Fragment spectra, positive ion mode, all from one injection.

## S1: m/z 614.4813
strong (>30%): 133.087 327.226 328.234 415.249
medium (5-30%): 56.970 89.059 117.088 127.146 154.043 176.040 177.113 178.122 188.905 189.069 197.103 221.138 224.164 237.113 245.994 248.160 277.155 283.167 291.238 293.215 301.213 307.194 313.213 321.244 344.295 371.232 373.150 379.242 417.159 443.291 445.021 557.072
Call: Best ion formula, uncertain: C31H68NO10+. This scan alone may not settle the call. Estimated probability 0.74. Retention time: 7.6 min.
Peak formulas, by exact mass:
  415.249 C18H39O10+
  321.244 C20H33O3+
  313.213 C21H29O2+
  301.213 C20H29O2+
  283.167 C19H23O2+
  237.113 C13H17O4+
  224.164 C13H22NO2+
  221.138 C10H21O5+
  197.103 C7H17O6+
  178.122 C11H16NO+
  177.113 C8H17O4+
  133.087 C6H13O3+
  89.059 C4H9O2+
Possible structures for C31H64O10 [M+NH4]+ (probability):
  CCCCCCCCCCCCCOCCOCCOCCOCCOCCOCCOCCOCCOCCO 0.19
  CC(C)CCCCCCCCCCOCCOCCOCCOCCOCCOCCOCCOCCOCCO 0.03
  not listed 0.78

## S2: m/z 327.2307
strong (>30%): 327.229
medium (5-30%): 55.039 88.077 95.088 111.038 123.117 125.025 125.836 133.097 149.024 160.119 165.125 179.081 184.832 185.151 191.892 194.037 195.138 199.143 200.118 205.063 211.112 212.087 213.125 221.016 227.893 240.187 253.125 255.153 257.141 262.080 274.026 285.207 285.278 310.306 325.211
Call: Best ion formula, uncertain: C22H31O2+. This scan alone may not settle the call. Retention time: 7.1 min.

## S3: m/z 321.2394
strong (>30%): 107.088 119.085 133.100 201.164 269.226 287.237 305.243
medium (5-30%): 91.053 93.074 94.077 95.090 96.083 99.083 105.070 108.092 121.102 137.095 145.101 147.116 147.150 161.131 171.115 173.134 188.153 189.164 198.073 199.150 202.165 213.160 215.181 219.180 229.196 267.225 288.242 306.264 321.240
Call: Best ion formula, uncertain: C20H33O3+. Retention time: 7.4 min.

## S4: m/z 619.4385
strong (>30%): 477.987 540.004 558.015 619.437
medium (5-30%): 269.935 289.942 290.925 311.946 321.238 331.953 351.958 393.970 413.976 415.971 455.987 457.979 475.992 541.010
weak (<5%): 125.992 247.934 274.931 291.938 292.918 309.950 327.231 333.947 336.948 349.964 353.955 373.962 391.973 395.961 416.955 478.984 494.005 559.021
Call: Best ion formula, uncertain: C31H64NaO10+. Another ion of the same compound would help confirm this. Much of the strong signal is not assigned to this ion. Retention time: 7.6 min.

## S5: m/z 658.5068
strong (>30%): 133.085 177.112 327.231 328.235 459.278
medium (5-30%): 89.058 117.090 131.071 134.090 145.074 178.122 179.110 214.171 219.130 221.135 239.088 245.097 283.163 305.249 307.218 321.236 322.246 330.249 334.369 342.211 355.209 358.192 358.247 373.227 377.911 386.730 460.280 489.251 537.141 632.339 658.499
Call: Best ion formula, uncertain: C33H72NO11+. Estimated probability 0.58. Retention time: 7.6 min.
Peak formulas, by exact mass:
  459.278 C20H43O11+
  342.211 C14H32NO8+
  327.231 C22H31O2+
  305.249 C20H33O2+
  221.135 C17H17+
  178.122 C11H16NO+
  177.112 C8H17O4+
  133.085 C6H13O3+
  131.071 C6H11O3+
  117.090 C6H13O2+
Possible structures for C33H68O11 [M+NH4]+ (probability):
  C13-Alcohol-10-ethoxylate, CCCCCCCCCCCCCOCCOCCOCCOCCOCCOCCOCCOCCOCCOCCO 0.19
  not listed 0.81

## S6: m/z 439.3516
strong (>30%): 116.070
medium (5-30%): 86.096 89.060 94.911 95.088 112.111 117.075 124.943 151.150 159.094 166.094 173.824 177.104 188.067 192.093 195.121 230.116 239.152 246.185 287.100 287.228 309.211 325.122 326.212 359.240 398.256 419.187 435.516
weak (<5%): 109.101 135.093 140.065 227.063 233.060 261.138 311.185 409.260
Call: Best ion formula, uncertain: C25H47N2O4+. Estimated probability 0.60. Retention time: 7.8 min.
Peak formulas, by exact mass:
  230.116 C14H16NO2+
  177.104 C10H13N2O+
  151.150 C11H19+
  135.093 C8H11N2+
  116.070 C5H10NO2+
  112.111 C7H14N+
  109.101 C8H13+
  86.096 C5H12N+

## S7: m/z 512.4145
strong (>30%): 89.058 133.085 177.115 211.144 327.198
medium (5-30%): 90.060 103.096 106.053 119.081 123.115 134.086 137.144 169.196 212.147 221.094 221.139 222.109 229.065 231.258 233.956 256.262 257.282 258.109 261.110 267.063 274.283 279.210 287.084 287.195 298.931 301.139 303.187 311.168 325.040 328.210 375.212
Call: Best ion formula, uncertain: C26H58NO8+. Retention time: 7.3 min.

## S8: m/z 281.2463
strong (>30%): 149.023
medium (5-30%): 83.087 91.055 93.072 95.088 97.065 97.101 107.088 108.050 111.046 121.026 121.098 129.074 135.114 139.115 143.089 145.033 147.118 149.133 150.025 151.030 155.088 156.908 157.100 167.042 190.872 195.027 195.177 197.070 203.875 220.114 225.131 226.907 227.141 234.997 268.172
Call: Best ion formula, uncertain: C18H33O2+. This scan alone may not settle the call. Much of the strong signal is not assigned to this ion. Retention time: 7.4 min.

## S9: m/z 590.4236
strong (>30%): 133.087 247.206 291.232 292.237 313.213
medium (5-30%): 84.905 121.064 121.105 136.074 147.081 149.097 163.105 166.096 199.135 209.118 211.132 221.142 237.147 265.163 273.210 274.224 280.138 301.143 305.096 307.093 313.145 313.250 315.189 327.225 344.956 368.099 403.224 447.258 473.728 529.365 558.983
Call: Best ion formula, uncertain: C31H60NO9+. Estimated probability 0.75. Retention time: 7.2 min.
Peak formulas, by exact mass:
  447.258 C22H39O9+
  313.250 C22H33O+
  313.145 C19H21O4+
  301.143 C18H21O4+
  291.232 C19H31O2+
  280.138 C11H22NO7+
  265.163 C12H25O6+
  247.206 C17H27O+
  237.147 C14H21O3+
  211.132 C12H19O3+
  209.118 C12H17O3+
  199.135 C11H19O3+
  149.097 C10H13O+
  147.081 C10H11O+
  121.064 C8H9O+

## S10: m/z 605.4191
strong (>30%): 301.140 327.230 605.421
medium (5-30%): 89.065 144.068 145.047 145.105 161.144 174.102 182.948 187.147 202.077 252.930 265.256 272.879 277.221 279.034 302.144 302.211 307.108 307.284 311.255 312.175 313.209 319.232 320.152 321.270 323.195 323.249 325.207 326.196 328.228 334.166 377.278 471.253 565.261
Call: Best ion formula, uncertain: C30H62NaO10+. Another ion of the same compound would help confirm this. Retention time: 7.3 min.

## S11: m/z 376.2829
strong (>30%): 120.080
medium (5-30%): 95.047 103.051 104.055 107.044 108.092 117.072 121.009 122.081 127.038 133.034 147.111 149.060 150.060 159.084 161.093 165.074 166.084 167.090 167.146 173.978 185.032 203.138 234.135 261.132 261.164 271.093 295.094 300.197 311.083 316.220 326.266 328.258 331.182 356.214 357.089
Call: Tentatively N-Tetradecanoylphenylalanine, CCCCCCCCCCCCCC(=O)NC(Cc1ccccc1)C(=O)O or a related isomer (C23H37NO3, [M+H]+). Estimated probability 0.58. Retention time: 7.8 min.
Peak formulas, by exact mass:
  326.266 C19H36NO3+ (loss of C4H2)
  166.084 C9H12NO2+
  149.060 C9H9O2+
  127.038 C6H7O3+
  122.081 C4H12NO3+
  120.080 C8H10N+
Possible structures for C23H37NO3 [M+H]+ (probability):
  N-Tetradecanoylphenylalanine, CCCCCCCCCCCCCC(=O)NC(Cc1ccccc1)C(=O)O 0.41
  not listed 0.59

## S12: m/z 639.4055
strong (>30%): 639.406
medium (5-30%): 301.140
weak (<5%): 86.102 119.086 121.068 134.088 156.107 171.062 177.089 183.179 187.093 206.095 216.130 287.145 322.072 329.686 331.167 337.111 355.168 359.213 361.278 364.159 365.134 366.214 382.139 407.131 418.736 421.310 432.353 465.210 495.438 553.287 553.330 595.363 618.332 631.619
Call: Best ion formula, uncertain: C33H60NaO10+. Another ion of the same compound would help confirm this. Retention time: 7.1 min.

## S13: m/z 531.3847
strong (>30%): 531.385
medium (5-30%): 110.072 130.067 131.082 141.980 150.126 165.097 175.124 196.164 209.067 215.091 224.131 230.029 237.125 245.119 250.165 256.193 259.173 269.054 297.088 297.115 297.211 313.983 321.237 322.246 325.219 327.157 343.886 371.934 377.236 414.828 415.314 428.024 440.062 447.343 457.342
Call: Best ion formula, uncertain: C27H56NaO8+. Another ion of the same compound would help confirm this. Retention time: 7.7 min.

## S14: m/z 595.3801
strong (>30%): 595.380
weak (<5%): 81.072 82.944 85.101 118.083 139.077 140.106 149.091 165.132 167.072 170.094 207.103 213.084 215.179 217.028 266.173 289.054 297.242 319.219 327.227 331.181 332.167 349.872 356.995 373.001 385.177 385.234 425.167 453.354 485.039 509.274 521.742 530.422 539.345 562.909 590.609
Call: Best ion formula, uncertain: C31H56NaO9+. Another ion of the same compound would help confirm this. Retention time: 7.2 min.

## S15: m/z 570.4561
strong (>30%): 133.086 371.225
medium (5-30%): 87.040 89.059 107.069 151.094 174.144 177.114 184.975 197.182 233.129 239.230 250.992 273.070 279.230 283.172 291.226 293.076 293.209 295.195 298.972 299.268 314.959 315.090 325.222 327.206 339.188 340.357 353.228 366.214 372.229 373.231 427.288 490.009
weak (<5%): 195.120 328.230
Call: Likely formula C29H60O9 ([M+NH4]+, ion C29H64NO9+). Class: Organooxygen compounds. This scan alone may not settle the call. Estimated probability 0.83. Retention time: 7.6 min.
Peak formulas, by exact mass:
  427.288 C20H43O9+
  371.225 C16H35O9+
  325.222 C15H33O7+
  293.209 C18H29O3+
  279.230 C18H31O2+
  133.086 C6H13O3+
  107.069 C4H11O3+
  89.059 C4H9O2+
Possible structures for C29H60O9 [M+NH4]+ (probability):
  CCCCCCCCCCCC(C)OCCOCCOCCOCCOCCOCCOCCOCCO 0.22
  CCCCCCCCCCCCCOCCOCCOCCOCCOCCOCCOCCOCCO 0.15
  not listed 0.63

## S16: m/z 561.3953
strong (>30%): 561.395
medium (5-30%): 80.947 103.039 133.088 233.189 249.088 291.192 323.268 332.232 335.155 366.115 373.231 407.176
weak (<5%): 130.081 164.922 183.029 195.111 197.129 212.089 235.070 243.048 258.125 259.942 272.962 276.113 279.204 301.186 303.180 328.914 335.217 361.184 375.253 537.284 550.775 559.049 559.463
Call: Best ion formula, uncertain: C28H58NaO9+. Another ion of the same compound would help confirm this. Retention time: 7.3 min.

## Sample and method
Source given for the study: environmental samples
Acquired on: maXis
Preparation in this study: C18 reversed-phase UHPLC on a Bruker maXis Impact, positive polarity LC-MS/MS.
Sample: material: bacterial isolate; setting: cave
Dataset: Cave Bacteria Metabolic Profiling
